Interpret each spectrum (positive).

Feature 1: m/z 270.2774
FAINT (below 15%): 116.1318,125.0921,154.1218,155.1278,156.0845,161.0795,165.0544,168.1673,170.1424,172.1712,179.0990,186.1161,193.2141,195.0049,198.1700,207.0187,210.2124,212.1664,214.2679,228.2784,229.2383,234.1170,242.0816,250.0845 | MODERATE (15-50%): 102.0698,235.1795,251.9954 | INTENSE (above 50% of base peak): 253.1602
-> Best ion formula, uncertain: C17H36NO+. This scan alone may not settle the call. Much of the strong signal is not assigned to this ion. Retention 1494 s.

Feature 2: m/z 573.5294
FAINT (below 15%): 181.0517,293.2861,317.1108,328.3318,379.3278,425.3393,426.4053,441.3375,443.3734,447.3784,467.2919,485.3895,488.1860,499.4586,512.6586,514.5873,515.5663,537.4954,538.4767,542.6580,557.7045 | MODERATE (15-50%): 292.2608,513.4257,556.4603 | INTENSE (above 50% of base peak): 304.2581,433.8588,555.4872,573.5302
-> Composition C35H70N2NaO2+; not identified further. Another ion of the same compound would help confirm this. Retention 1512 s.

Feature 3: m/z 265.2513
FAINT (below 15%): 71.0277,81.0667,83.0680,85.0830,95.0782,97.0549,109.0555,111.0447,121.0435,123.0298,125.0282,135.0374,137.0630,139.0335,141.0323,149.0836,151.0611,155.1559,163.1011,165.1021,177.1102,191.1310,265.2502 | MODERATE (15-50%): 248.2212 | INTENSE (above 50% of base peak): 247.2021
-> Composition C18H33O+; not identified further. This scan alone may not settle the call. Much of the strong signal is not assigned to this ion. Retention 1517 s.

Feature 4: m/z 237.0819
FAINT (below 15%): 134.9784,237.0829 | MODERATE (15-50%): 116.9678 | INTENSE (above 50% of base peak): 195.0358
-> Probably not a sample metabolite as such: calcium adduct ion, CaC8H21O3S+. Confidence 0.93. Retention 1518 s.

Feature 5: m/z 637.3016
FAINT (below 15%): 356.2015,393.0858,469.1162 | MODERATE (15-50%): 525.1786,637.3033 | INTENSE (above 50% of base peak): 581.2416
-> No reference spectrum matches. Candidate ion formulas, none certain: C33H49O10S+ (100% of fragment height). Mass differences fit C4H8 to 581.2416. Retention 1522 s.

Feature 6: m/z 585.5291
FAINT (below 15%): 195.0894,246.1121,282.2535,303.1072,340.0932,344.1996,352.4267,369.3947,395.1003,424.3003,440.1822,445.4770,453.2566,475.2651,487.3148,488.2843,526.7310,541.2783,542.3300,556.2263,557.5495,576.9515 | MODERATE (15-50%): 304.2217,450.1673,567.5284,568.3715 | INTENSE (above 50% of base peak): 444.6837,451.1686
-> Composition C36H70N2NaO2+; not identified further. Another ion of the same compound would help confirm this. Much of the strong signal is not assigned to this ion. Retention 1525 s.

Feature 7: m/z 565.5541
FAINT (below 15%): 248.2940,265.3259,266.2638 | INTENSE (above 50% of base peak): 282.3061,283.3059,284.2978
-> Best ion formula, uncertain: C36H71N2O2+. The selected precursor is its M+2 isotope peak. Retention 1526 s.

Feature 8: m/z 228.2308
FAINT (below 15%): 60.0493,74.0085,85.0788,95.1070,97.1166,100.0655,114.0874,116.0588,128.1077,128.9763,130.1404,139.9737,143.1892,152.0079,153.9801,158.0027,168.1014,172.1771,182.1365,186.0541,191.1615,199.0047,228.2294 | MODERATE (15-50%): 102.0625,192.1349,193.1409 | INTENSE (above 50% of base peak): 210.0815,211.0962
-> Best ion formula, uncertain: C14H30NO+. This scan alone may not settle the call. Much of the strong signal is not assigned to this ion. Retention 1527 s.

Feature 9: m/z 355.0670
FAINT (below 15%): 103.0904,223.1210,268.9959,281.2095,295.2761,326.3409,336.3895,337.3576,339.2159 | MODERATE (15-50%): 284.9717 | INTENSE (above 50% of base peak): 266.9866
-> Reads as inorganic or metal-containing ion. Confidence 0.80. Retention 1531 s.

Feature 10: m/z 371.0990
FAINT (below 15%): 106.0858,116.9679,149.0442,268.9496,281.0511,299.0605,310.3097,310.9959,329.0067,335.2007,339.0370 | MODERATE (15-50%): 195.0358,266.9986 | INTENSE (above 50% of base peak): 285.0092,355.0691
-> Reads as siloxane background ion. Confidence 0.95. Retention 1531 s.

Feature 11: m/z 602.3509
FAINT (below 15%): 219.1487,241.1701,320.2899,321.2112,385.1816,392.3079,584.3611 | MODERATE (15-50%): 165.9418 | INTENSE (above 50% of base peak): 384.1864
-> Composition C34H49N3NaO5+; not identified further. This scan alone may not settle the call. Retention 1544 s.

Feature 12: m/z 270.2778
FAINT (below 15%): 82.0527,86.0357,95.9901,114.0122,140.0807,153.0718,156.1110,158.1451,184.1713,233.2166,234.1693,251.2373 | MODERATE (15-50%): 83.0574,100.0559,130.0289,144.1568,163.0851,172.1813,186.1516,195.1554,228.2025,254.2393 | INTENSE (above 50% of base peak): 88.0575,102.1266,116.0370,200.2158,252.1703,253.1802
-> Best ion formula, uncertain: C17H36NO+. Retention 1550 s.

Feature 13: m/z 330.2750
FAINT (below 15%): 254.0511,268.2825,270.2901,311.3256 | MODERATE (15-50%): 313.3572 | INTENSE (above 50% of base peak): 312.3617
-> Composition C20H37NNaO+; not identified further. Another ion of the same compound would help confirm this. Retention 1550 s.

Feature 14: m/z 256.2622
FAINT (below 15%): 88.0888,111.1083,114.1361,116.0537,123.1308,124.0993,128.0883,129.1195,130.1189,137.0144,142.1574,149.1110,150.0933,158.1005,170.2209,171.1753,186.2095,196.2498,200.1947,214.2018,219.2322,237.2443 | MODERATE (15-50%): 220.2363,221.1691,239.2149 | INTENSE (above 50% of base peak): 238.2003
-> Best ion formula, uncertain: C16H34NO+. Much of the strong signal is not assigned to this ion. Retention 1551 s.

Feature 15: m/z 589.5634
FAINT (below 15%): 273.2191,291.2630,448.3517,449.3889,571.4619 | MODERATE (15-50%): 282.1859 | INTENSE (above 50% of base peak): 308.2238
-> Best ion formula, uncertain: C38H73N2O2+. This scan alone may not settle the call. Retention 1552 s.

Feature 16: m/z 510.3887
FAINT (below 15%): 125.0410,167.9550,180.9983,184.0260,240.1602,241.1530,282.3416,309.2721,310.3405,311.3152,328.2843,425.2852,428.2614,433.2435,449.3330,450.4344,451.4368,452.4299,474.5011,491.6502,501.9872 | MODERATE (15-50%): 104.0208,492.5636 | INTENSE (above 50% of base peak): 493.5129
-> Best ion formula, uncertain: C26H57NO6P+. Much of the strong signal is not assigned to this ion. Retention 1555 s.

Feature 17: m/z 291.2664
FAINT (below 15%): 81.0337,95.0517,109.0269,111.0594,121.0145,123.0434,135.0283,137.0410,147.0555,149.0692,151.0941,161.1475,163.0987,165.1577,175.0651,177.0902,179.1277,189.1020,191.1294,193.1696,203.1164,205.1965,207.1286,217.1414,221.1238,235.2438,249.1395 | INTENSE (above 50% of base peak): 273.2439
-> Best ion formula, uncertain: C20H35O+. This scan alone may not settle the call. Much of the strong signal is not assigned to this ion. Retention 1557 s.

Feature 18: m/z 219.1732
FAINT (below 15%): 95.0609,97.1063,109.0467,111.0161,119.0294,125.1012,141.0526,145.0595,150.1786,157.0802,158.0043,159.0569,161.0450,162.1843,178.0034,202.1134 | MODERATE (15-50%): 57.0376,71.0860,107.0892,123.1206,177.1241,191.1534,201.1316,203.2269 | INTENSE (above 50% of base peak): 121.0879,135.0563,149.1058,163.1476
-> Best ion formula, uncertain: C15H23O+. Much of the strong signal is not assigned to this ion. Retention 1558 s.

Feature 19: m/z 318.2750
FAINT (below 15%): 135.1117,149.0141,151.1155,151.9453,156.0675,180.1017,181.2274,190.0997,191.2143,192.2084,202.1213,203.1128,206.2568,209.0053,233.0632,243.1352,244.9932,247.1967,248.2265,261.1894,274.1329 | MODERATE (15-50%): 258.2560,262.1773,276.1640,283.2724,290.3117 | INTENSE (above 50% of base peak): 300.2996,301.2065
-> Best ion formula, uncertain: C19H37NNaO+. Another ion of the same compound would help confirm this. Much of the strong signal is not assigned to this ion. Retention 1561 s.

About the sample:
Organism or sample type: Homo sapiens
Mass spectrometer: LTQ Orbitrap Velos
Treatment: mock infection
Material: Calu-3 2B4 cells
Time: 3 hours
Method: lipidomics, positive mode
Data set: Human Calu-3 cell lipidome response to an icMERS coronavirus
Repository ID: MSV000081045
